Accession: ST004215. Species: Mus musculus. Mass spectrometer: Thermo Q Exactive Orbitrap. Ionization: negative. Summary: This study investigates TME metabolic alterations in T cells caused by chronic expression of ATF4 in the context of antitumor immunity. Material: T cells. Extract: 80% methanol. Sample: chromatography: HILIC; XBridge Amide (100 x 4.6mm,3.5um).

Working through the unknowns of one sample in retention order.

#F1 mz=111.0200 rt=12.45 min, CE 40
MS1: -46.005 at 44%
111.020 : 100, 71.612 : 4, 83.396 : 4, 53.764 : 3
The ion is C4H3N2O2-. This scan alone may not settle the call.

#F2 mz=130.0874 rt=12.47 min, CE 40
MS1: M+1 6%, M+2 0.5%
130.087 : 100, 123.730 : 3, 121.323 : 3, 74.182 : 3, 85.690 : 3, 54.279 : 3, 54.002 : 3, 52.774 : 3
Ion formula probably C6H12NO2-. This scan alone may not settle the call.

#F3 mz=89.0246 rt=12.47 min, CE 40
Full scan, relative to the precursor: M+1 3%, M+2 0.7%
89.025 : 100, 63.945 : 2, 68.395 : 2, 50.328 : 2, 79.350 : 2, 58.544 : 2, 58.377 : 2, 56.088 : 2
The ion is C3H5O3-. Possibly formed in the source.

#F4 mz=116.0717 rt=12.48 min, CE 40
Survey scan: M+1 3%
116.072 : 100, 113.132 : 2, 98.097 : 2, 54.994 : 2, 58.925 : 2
Ion formula probably C5H10NO2-.

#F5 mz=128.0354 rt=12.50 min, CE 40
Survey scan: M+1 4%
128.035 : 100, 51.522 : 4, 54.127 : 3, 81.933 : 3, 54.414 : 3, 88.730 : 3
The ion is C5H6NO3-. This scan alone may not settle the call.

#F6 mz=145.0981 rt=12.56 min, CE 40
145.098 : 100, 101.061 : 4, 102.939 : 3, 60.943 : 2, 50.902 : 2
Likely formula C6H14N2O2 ([M-H]-, ion C6H13N2O2-).

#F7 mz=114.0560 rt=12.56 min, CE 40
114.056 : 100 = C5H8NO2- precursor, 71.050 : 6 = C4H7O- loss of HNCO, 103.900 : 3, 66.035 : 2 = C4H4N- loss of CH4O2, 74.875 : 2, 50.907 : 2
Likely formula C5H9NO2 ([M-H]-, ion C5H8NO2-). (p = 0.74)

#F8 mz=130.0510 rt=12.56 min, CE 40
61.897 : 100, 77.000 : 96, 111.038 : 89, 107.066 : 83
Ion formula probably C5H8NO3-. The spectrum may be mixed.

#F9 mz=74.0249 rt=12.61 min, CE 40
74.025 : 100 = C2H4NO2- precursor, 57.993 : 8 = CNO2- loss of CH4, 56.310 : 2
Tentatively Acetohydroxamic acid, CC(=O)NO (C2H5NO2, [M-H]-). Class: Carboxylic acids and derivatives. This scan alone may not settle the call. (p = 0.69).
Chance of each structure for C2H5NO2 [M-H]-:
  Acetohydroxamic acid, CC(=O)NO (0.69)
  not listed (0.31)

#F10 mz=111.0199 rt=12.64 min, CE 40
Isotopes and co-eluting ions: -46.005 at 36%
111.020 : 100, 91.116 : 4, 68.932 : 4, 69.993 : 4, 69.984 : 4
The ion is C4H3N2O2-.

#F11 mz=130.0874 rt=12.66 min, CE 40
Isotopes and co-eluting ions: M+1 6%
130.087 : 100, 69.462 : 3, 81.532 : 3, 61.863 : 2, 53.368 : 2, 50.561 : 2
The ion is C6H12NO2-. This scan alone may not settle the call.

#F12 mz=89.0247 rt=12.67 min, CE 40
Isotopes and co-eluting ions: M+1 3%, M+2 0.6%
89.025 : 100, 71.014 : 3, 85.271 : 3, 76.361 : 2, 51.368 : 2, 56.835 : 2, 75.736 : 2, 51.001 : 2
The ion is C3H5O3-. Possibly formed in the source.

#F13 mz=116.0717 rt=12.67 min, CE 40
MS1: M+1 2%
116.072 : 100 = C5H10NO2- precursor, 74.025 : 4 = C2H4NO2- loss of C3H6, 72.355 : 2
The ion is C5H10NO2-. This scan alone may not settle the call. (p = 0.98)

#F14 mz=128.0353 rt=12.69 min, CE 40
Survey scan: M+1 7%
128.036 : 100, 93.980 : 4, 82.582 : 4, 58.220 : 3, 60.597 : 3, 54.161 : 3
The ion is C5H6NO3-. This scan alone may not settle the call.

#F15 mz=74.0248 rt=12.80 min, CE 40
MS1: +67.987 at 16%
74.025 : 100 = C2H4NO2- precursor, 57.993 : 8 = CNO2- loss of CH4, 58.230 : 2
Tentatively Acetohydroxamic acid, CC(=O)NO (C2H5NO2, [M-H]-). Class: Carboxylic acids and derivatives. This scan alone may not settle the call. (p = 0.57).
Chance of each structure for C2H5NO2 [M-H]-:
  Acetohydroxamic acid, CC(=O)NO (0.57)
  Glycine, NCC(=O)O (0.03)
  not listed (0.40)
